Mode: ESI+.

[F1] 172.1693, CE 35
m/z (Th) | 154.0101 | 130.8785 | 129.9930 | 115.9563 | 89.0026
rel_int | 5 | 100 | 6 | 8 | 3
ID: Tentative composition C10H22NO+. A better scan would help confirm this. Much of the strong signal is not assigned to this ion. The spectrum may be mixed. Retention time: 365 s.

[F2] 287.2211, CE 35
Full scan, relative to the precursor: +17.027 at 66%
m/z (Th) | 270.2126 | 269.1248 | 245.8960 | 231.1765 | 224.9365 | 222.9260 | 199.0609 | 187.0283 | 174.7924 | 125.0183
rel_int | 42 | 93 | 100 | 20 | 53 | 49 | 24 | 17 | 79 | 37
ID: Tentative composition C16H31O4+. A better scan would help confirm this. Much of the strong signal is not assigned to this ion. Retention time: 364 s.

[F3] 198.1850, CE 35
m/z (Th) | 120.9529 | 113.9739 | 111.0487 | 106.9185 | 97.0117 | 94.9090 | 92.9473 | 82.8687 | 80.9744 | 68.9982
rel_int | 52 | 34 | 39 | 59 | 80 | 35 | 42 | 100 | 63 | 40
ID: Tentative composition C12H24NO+. Much of the strong signal is not assigned to this ion. Retention time: 395 s.

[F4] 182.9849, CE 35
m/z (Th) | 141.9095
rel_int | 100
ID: Likely inorganic or metal-containing ion. A better scan would help confirm this. Confidence 0.78. Retention time: 400 s.

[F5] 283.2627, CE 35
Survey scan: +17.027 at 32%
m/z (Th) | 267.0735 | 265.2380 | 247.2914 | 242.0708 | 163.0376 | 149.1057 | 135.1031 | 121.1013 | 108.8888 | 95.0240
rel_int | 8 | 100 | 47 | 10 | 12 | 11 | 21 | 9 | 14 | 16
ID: Tentative composition C18H35O2+. Much of the strong signal is not assigned to this ion. Retention time: 375 s.

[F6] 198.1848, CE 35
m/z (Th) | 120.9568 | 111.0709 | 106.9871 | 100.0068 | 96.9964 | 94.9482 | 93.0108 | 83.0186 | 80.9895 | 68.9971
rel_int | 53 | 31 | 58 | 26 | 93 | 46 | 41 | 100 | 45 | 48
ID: Tentative composition C12H24NO+. Much of the strong signal is not assigned to this ion. Retention time: 371 s.

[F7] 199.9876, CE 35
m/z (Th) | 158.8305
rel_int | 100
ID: Likely inorganic or metal-containing ion. Confidence 0.65. Retention time: 391 s.

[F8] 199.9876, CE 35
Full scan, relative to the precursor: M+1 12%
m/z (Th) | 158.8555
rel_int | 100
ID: Likely inorganic or metal-containing ion. A better scan would help confirm this. Confidence 0.78. Retention time: 415 s.

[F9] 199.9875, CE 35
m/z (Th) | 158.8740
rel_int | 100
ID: Likely inorganic or metal-containing ion. A better scan would help confirm this. Confidence 0.78. Retention time: 362 s.

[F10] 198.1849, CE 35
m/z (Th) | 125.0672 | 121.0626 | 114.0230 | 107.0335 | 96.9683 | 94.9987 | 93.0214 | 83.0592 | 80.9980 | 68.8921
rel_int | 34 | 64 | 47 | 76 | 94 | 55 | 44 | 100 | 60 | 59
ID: Tentative composition C12H24NO+. Much of the strong signal is not assigned to this ion. Retention time: 393 s.

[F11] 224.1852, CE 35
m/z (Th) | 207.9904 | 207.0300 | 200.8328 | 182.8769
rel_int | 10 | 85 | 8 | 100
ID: Tentative composition C10H26NO4+. This ion alone may not settle the call. Much of the strong signal is not assigned to this ion. The spectrum may be mixed. Retention time: 406 s.

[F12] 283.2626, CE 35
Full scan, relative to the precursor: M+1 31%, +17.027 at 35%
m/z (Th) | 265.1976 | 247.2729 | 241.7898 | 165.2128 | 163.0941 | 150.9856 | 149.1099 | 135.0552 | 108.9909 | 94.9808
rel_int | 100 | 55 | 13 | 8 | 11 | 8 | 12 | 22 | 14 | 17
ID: The ion is C18H35O2+. A better scan would help confirm this. Much of the strong signal is not assigned to this ion. Retention time: 402 s.

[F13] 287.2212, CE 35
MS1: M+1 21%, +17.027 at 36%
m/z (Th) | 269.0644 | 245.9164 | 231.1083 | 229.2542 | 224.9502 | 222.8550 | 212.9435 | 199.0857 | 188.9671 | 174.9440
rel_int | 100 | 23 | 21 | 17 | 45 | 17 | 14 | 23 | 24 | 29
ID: Tentative composition C16H31O4+. A better scan would help confirm this. Much of the strong signal is not assigned to this ion. Retention time: 362 s.

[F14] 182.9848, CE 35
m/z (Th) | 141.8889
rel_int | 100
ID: Likely inorganic or metal-containing ion. A better scan would help confirm this. Confidence 0.78. Retention time: 398 s.

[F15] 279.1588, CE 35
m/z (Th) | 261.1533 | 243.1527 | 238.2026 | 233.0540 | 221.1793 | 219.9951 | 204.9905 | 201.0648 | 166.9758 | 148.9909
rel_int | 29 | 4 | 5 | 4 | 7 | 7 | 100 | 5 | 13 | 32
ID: Tentative composition C16H23O4+. Much of the strong signal is not assigned to this ion. Retention time: 406 s.

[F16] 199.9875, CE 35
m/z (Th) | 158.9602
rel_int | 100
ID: Likely inorganic or metal-containing ion. A better scan would help confirm this. Confidence 0.78. Retention time: 360 s.

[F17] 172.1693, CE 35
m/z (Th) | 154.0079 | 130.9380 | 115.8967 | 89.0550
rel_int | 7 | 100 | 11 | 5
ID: Tentative composition C10H22NO+. Much of the strong signal is not assigned to this ion. Retention time: 391 s.

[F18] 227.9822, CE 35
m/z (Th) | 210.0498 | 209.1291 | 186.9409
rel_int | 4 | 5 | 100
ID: Likely inorganic or metal-containing ion. A better scan would help confirm this. Confidence 0.78. Retention time: 366 s.

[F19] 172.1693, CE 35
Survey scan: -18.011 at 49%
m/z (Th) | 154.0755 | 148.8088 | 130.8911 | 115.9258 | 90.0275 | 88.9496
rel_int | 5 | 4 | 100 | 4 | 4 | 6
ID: Tentative composition C10H22NO+. Much of the strong signal is not assigned to this ion. Retention time: 360 s.

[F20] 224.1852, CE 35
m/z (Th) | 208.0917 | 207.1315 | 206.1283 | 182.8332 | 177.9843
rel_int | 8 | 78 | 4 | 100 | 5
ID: Tentative composition C10H26NO4+. This ion alone may not settle the call. Much of the strong signal is not assigned to this ion. The spectrum may be mixed. Retention time: 395 s.

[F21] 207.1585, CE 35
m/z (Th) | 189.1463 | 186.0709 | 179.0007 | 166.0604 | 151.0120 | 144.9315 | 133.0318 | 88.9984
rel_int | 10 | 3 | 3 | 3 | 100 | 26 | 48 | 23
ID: Tentative composition C10H23O4+. A better scan would help confirm this. Much of the strong signal is not assigned to this ion. The spectrum may be mixed. Retention time: 407 s.

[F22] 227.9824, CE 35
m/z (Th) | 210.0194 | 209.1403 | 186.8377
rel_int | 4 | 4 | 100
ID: Likely inorganic or metal-containing ion. A better scan would help confirm this. Confidence 0.78. Retention time: 395 s.

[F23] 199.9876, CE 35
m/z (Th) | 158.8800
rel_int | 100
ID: Likely inorganic or metal-containing ion. A better scan would help confirm this. Confidence 0.78. Retention time: 413 s.

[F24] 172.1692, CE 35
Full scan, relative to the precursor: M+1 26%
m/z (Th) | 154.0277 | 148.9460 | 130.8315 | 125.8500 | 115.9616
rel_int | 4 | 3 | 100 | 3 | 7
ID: Tentative composition C10H22NO+. Much of the strong signal is not assigned to this ion. Retention time: 387 s.

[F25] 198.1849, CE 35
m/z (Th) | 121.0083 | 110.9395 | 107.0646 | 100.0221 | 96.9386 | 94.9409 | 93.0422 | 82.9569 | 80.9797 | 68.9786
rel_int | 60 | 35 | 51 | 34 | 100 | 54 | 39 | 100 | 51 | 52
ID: Tentative composition C12H24NO+. Much of the strong signal is not assigned to this ion. Retention time: 368 s.

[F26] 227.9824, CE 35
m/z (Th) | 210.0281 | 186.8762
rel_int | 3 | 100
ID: Likely inorganic or metal-containing ion. A better scan would help confirm this. Confidence 0.78. The spectrum may be mixed. Retention time: 393 s.

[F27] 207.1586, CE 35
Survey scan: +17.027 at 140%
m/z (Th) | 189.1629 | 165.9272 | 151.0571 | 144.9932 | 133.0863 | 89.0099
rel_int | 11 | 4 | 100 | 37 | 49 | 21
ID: Tentative composition C10H23O4+. A better scan would help confirm this. Much of the strong signal is not assigned to this ion. Retention time: 409 s.

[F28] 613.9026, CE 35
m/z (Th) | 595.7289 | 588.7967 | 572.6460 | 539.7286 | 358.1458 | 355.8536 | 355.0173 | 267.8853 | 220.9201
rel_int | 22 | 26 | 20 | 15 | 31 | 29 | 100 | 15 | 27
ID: Likely inorganic or metal-containing ion. Confidence 0.65. The spectrum may be mixed. Retention time: 387 s.

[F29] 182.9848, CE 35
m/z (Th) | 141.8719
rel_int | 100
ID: Likely inorganic or metal-containing ion. Confidence 0.65. Retention time: 371 s.

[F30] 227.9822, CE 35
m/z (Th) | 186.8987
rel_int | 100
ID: Likely inorganic or metal-containing ion. A better scan would help confirm this. Confidence 0.78. Retention time: 368 s.

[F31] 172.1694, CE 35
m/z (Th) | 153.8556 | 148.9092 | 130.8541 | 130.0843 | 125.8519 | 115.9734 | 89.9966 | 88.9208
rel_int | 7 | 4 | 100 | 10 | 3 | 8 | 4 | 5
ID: Tentative composition C10H22NO+. A better scan would help confirm this. Much of the strong signal is not assigned to this ion. The spectrum may be mixed. Retention time: 413 s.

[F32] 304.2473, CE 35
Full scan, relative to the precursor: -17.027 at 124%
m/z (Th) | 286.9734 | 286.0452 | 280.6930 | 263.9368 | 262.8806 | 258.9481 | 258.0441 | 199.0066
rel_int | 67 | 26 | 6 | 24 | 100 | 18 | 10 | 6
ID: Tentative composition C16H34NO4+. This ion alone may not settle the call. Much of the strong signal is not assigned to this ion. Retention time: 375 s.

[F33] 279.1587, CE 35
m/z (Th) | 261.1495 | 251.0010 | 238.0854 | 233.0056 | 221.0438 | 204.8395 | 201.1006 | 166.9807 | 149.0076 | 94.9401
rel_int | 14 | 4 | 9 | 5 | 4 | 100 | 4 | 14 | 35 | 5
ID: Tentative composition C16H23O4+. Much of the strong signal is not assigned to this ion. Retention time: 382 s.

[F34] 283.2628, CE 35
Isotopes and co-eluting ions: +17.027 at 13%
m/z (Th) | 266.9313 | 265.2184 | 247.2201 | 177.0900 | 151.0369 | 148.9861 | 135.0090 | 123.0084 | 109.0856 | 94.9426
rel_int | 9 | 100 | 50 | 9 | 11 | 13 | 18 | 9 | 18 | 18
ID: Tentative composition C18H35O2+. Much of the strong signal is not assigned to this ion. Retention time: 407 s.

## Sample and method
Instrument: LTQ-FT (Thermo Fisher Scientific)
Sample metadata: blank injection
Project: LC-MS analysis of parsley
